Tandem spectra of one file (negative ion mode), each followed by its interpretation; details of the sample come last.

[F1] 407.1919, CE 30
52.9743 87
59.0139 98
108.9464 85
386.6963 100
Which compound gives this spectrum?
Best ion formula, uncertain: C18H31O10-. A better scan would help confirm this. Much of the strong signal is not assigned to this ion. It comes off at 902 s.

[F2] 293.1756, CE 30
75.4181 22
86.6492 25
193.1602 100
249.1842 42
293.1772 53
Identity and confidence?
C17H25O4-; most likely C17H26O4 as [M-H]-. No structure assigned. A better scan would help confirm this. It comes off at 901 s.
Annotated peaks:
- 193.1602: C13H21O-
- 293.1772: precursor

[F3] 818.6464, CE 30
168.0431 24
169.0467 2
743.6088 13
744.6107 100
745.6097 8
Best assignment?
The ion is C45H90N2O8P-. What was isolated is the M+1 isotope of that ion. It comes off at 901 s.

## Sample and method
MS platform: Thermo Orbitrap ID-X Tribrid
Run type: pooled QC
Method: negative mode lipidomics, C18
This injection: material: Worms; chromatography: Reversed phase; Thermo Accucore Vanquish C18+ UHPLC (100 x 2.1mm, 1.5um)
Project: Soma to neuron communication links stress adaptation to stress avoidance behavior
